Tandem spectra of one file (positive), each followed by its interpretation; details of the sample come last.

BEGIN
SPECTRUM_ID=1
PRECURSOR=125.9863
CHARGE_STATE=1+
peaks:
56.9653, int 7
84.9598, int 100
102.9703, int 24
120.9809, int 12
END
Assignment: Likely calcium adduct ion: CaC3H4NO2+. RT = 1.3 min

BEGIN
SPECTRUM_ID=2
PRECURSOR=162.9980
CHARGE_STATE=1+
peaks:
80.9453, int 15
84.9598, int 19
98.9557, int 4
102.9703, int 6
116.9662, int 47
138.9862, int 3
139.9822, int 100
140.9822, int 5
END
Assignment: Reads as inorganic or metal-containing ion. RT = 1.3 min

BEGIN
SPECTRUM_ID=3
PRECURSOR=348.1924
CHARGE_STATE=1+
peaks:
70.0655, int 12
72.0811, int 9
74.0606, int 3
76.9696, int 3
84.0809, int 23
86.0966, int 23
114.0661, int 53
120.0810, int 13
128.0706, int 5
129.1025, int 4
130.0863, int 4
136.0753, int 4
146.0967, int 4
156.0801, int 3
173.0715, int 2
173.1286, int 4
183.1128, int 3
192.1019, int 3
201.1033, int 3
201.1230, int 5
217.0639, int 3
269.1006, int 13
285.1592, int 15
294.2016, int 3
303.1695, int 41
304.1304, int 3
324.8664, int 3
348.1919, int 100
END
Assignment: Low-mass fragments fit 156.0801 C11H10N+, 146.0967 C10H12N+, 129.1025 C6H13N2O+, 120.0810 C8H10N+, 114.0661 C4H8N3O+, 86.0966 C5H12N+, 84.0809 C5H10N+, 74.0606 C3H8NO+, 72.0811 C4H10N+, 70.0655 C4H8N+. Often a marker: 120.0810 (phenylalanine immonium), 86.0966 (leucine or isoleucine immonium), 84.0809 (lysine or pipecolate immonium); isomers are possible. Ranked ion formulas (unconfirmed): C18H26N3O4+ (94% of fragment height). RT = 1.3 min

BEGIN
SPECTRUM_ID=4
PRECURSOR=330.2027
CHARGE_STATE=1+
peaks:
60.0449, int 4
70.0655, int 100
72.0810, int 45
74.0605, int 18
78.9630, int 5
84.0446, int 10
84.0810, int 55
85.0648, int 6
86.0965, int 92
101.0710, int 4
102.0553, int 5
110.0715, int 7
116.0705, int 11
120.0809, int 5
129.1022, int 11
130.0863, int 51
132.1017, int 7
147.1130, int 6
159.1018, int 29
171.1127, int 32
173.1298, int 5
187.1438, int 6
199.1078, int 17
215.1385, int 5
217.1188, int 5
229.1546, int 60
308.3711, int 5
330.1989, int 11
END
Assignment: C15H28N3O5+; most likely C15H27N3O5 as [M+H]+. No structure assigned. RT = 1.3 min.
Peaks:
m/z 330.1989 C15H28N3O5+ precursor
m/z 229.1546 C11H21N2O3+ (loss of C4H7NO2)
m/z 217.1188 C9H17N2O4+ (loss of C6H11NO)
m/z 215.1385 C10H19N2O3+ (loss of C5H9NO2)
m/z 199.1078 C9H15N2O3+ (loss of C6H13NO2)
m/z 187.1438 C9H19N2O2+ (loss of C6H9NO3)
m/z 171.1127 C8H15N2O2+ (loss of C7H13NO3)
m/z 159.1018 C8H15O3+ (loss of C7H13N3O2)
m/z 147.1130 C6H15N2O2+ (loss of C9H13NO3)
m/z 132.1017 C6H14NO2+ (loss of C9H14N2O3)
m/z 130.0863 C6H12NO2+
m/z 129.1022 C6H13N2O+
m/z 120.0809 C8H10N+
m/z 116.0705 C5H10NO2+
m/z 110.0715 C5H8N3+
m/z 102.0553 C4H8NO2+
m/z 101.0710 C4H9N2O+
m/z 86.0965 C5H12N+
m/z 85.0648 C5H9O+
m/z 84.0810 C5H10N+
m/z 84.0446 C4H6NO+
m/z 74.0605 C3H8NO+
m/z 72.0810 C4H10N+
m/z 70.0655 C4H8N+

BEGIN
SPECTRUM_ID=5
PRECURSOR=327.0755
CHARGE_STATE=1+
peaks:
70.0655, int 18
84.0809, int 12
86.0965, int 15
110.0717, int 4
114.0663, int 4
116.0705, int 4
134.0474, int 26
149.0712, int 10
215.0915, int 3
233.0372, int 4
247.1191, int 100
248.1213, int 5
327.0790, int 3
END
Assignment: Mass differences fit SO3 to 247.1191. Ranked ion formulas (unconfirmed): C12H15N4O5S+ (91% of fragment height). If right, neutral C12H14N4O5S, [M+H]+. Under C12H15N4O5S+: fragment formulas: 247.1191 C12H15N4O2+, 233.0372 C11H9N2O2S+, 149.0712 C8H9N2O+, 116.0705 C5H10NO2+, 114.0663 C4H8N3O+, 84.0809 C5H10N+, 70.0655 C4H8N+. RT = 1.3 min

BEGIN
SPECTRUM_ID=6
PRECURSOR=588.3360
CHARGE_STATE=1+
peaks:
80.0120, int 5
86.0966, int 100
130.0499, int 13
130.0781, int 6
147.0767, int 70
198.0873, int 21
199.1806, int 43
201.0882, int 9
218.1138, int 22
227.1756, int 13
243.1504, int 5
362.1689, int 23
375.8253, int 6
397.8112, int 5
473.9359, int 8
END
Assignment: C25H46N7O9+; most likely C25H45N7O9 as [M+H]+. No structure assigned. RT = 1.3 min.
Peaks:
m/z 243.1504 C15H19N2O+
m/z 227.1756 C12H23N2O2+
m/z 218.1138 C8H16N3O4+
m/z 199.1806 C11H23N2O+
m/z 198.0873 C8H12N3O3+
m/z 147.0767 C5H11N2O3+
m/z 130.0499 C5H8NO3+
m/z 86.0966 C5H12N+

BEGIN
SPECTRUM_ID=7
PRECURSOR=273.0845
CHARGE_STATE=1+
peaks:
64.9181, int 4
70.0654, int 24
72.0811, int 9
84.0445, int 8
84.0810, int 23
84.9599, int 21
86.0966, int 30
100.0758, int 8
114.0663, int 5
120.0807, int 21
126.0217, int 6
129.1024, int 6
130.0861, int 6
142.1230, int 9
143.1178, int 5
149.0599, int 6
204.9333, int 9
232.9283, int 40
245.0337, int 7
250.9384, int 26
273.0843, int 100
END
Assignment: Reads as inorganic or metal-containing ion. This scan alone may not settle the call. RT = 1.4 min

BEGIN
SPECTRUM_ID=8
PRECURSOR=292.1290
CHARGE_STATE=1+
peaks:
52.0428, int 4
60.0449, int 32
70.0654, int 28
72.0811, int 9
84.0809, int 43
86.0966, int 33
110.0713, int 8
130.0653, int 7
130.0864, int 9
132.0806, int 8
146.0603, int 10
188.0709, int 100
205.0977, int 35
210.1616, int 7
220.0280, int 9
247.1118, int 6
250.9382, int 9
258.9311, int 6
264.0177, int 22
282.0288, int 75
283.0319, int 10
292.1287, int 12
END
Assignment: Likely NC(CO)C(=O)NC(Cc1c[nH]c2ccccc12)C(=O)O or a close isomer (C14H17N3O4, [M+H]+). RT = 1.4 min.
Structure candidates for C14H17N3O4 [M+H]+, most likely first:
NC(CO)C(=O)NC(Cc1c[nH]c2ccccc12)C(=O)O, p=73%
other, p=27%
Peaks:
m/z 292.1287 C14H18N3O4+ precursor
m/z 205.0977 C11H13N2O2+ (loss of C3H5NO2)
m/z 188.0709 C11H10NO2+ (loss of C3H8N2O2)
m/z 146.0603 C9H8NO+ (loss of C5H10N2O3)
m/z 132.0806 C9H10N+ (loss of C5H8N2O4)
m/z 130.0864 C6H12NO2+ (loss of C8H6N2O2)
m/z 130.0653 C9H8N+ (loss of C5H10N2O4)
m/z 110.0713 C5H8N3+ (loss of C9H10O4)
m/z 86.0966 C5H12N+
m/z 84.0809 C5H10N+
m/z 72.0811 C4H10N+
m/z 70.0654 C4H8N+
m/z 60.0449 C2H6NO+

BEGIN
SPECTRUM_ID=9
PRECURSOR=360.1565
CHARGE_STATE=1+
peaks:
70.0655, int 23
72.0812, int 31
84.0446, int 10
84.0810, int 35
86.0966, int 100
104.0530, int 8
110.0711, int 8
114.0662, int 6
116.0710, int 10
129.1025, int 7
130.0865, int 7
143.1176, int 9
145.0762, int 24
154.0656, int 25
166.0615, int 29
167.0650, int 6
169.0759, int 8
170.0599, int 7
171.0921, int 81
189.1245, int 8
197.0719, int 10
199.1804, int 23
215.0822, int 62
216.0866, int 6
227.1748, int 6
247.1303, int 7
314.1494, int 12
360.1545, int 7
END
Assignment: C18H22N3O5+; most likely C18H21N3O5 as [M+H]+. No structure assigned. RT = 1.4 min.
Structure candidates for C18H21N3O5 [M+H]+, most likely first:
CC(C)C(NC(=O)C1Cc2c([nH]c3ccccc23)C(C(=O)O)N1)C(=O)O (in silico), p=10%
other, p=90%
Peaks:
m/z 360.1545 C18H22N3O5+ precursor
m/z 314.1494 C17H20N3O3+ (loss of CH2O2)
m/z 215.0822 C12H11N2O2+ (loss of C6H11NO3)
m/z 197.0719 C12H9N2O+ (loss of C6H13NO4)
m/z 189.1245 C8H17N2O3+ (loss of C10H5NO2)
m/z 171.0921 C11H11N2+ (loss of C7H11NO5)
m/z 170.0599 C11H8NO+ (loss of C7H14N2O4)
m/z 169.0759 C11H9N2+ (loss of C7H13NO5)
m/z 166.0615 C7H8N3O2+ (loss of C11H14O3)
m/z 154.0656 C11H8N+
m/z 145.0762 C9H9N2+
m/z 143.1176 C7H15N2O+
m/z 130.0865 C6H12NO2+
m/z 129.1025 C6H13N2O+
m/z 116.0710 C5H10NO2+
m/z 114.0662 C4H8N3O+
m/z 110.0711 C5H8N3+
m/z 86.0966 C5H12N+
m/z 84.0810 C5H10N+
m/z 84.0446 C4H6NO+
m/z 72.0812 C4H10N+
m/z 70.0655 C4H8N+

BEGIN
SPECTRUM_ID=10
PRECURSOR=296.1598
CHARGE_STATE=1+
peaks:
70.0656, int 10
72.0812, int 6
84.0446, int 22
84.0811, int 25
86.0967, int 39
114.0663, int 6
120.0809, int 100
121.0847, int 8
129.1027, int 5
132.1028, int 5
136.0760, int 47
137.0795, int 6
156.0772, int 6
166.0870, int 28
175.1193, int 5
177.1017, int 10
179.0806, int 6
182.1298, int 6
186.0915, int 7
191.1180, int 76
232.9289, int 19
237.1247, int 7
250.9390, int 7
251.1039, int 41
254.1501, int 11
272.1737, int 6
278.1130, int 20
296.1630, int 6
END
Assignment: Mass differences fit C2H2O to 254.1501. Low-mass fragments fit 166.0870 C9H12NO2+, 136.0760 C8H10NO+, 132.1028 C6H14NO2+, 120.0809 C8H10N+, 86.0967 C5H12N+, 84.0811 C5H10N+, 84.0446 C4H6NO+, 72.0812 C4H10N+, 70.0656 C4H8N+. Often a marker: 136.0760 (tyrosine immonium), 120.0809 (phenylalanine immonium), 86.0967 (leucine or isoleucine immonium); isomers are possible. Ranked ion formulas (unconfirmed): C14H22N3O4+ (82% of fragment height). RT = 1.4 min

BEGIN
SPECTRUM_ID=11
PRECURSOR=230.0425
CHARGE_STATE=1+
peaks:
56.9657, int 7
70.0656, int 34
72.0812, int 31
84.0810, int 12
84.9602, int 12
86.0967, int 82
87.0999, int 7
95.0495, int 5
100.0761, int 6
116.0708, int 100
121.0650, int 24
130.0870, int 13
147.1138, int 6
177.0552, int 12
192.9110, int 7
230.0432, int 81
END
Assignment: Composition C10H9NNaO4+; not identified further. Another ion of the same compound would help confirm this. Some main peaks are unassigned, so the spectrum may be mixed. RT = 1.4 min

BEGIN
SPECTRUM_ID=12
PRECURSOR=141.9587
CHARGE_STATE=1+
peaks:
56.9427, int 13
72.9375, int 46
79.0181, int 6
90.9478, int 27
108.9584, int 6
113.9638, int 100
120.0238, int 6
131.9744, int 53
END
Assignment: Reads as inorganic or metal-containing ion. RT = 1.4 min

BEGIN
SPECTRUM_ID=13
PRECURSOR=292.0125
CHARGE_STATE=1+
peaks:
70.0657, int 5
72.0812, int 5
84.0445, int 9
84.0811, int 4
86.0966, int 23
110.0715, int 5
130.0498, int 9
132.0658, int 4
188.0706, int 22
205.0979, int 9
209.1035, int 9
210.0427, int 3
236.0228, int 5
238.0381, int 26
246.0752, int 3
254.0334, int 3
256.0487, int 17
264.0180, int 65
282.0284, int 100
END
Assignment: Mass differences fit CO to 264.0180. Low-mass fragments fit 130.0498 C5H8NO3+, 86.0966 C5H12N+, 84.0445 C4H6NO+, 72.0812 C4H10N+. Often a marker: 86.0966 (leucine or isoleucine immonium); isomers are possible. RT = 1.4 min

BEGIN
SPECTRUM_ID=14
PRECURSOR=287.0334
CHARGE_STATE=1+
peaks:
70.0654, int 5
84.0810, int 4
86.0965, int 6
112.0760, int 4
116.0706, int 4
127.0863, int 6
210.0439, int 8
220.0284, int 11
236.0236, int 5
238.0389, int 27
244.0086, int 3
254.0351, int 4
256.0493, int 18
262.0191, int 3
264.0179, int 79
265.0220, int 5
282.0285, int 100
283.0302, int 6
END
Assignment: Low-mass fragments fit 86.0965 C5H12N+, 70.0654 C4H8N+. RT = 1.5 min

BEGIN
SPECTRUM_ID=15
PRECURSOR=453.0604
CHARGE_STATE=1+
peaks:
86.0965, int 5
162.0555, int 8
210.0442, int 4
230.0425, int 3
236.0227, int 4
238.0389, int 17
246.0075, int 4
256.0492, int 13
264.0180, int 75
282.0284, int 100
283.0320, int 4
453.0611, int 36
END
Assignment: Ranked ion formulas (unconfirmed): C18H17N2O10S+ (100% of fragment height). If right, neutral C18H16N2O10S, [M+H]+. Under C18H17N2O10S+: assigned ions: 282.0284 C8H12NO8S+, 264.0180 C8H10NO7S+, 246.0075 C8H8NO6S+, 162.0555 C9H8NO2+. RT = 1.5 min

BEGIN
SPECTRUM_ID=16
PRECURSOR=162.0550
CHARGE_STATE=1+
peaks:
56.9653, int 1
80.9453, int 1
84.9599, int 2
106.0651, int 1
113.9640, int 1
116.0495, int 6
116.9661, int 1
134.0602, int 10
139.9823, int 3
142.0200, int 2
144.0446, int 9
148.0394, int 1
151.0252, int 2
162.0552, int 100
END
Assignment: C9H8NO2+; most likely C9H7NO2 as [M+H]+. No structure assigned. RT = 1.5 min.
Peaks:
m/z 162.0552 C9H8NO2+ precursor
m/z 148.0394 C8H6NO2+ (loss of CH2)
m/z 144.0446 C9H6NO+ (loss of H2O)
m/z 134.0602 C8H8NO+ (loss of CO)
m/z 116.0495 C8H6N+ (loss of CH2O2)
m/z 106.0651 C7H8N+ (loss of C2O2)

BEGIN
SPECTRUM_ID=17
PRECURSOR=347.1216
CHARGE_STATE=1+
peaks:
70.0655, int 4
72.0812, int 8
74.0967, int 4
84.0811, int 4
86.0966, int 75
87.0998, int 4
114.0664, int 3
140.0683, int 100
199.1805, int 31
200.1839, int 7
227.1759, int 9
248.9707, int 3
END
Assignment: Tentative composition C15H20N2NaO6+. RT = 1.6 min.
Structure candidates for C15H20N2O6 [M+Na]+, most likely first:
CC(C)C(NC(=O)NC(Cc1ccc(O)cc1)C(=O)O)C(=O)O (in silico), p=10%
other, p=90%
Peaks:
m/z 140.0683 C5H11NNaO2+
m/z 86.0966 C5H12N+
m/z 72.0812 C4H10N+
m/z 70.0655 C4H8N+

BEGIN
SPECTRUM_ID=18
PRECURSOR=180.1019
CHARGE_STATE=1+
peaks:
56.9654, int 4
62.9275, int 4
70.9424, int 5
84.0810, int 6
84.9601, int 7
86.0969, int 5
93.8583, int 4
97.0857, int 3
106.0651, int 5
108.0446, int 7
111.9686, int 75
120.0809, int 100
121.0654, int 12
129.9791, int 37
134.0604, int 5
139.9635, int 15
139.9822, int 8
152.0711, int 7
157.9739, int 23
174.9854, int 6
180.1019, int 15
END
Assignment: [M+H]+ of C10H13NO2, probably Methyl l-phenylalaninate, COC(=O)C(N)Cc1ccccc1. Some main peaks are unassigned, so the spectrum may be mixed. RT = 1.6 min

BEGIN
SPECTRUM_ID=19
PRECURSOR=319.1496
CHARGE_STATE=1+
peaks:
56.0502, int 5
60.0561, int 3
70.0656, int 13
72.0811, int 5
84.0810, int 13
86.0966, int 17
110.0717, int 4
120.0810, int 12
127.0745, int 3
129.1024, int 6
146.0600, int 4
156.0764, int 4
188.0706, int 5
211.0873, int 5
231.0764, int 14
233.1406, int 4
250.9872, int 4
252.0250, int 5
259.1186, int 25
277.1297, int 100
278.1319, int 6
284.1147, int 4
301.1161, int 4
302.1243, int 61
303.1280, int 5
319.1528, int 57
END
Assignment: Tentative composition C14H19N6O3+. This scan alone may not settle the call. RT = 1.6 min.
Peaks:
m/z 319.1528 C14H19N6O3+ precursor
m/z 302.1243 C14H16N5O3+ (loss of NH3)
m/z 277.1297 C13H17N4O3+ (loss of CH2N2)
m/z 259.1186 C13H15N4O2+ (loss of CH4N2O)
m/z 233.1406 C12H17N4O+ (loss of C2H2N2O2)
m/z 231.0764 C12H11N2O3+ (loss of C2H8N4)
m/z 188.0706 C11H10NO2+ (loss of C3H9N5O)
m/z 129.1024 C6H13N2O+ (loss of C8H6N4O2)
m/z 120.0810 C8H10N+ (loss of C6H9N5O3)
m/z 110.0717 C5H8N3+
m/z 86.0966 C5H12N+
m/z 84.0810 C5H10N+
m/z 72.0811 C4H10N+
m/z 70.0656 C4H8N+
m/z 56.0502 C3H6N+
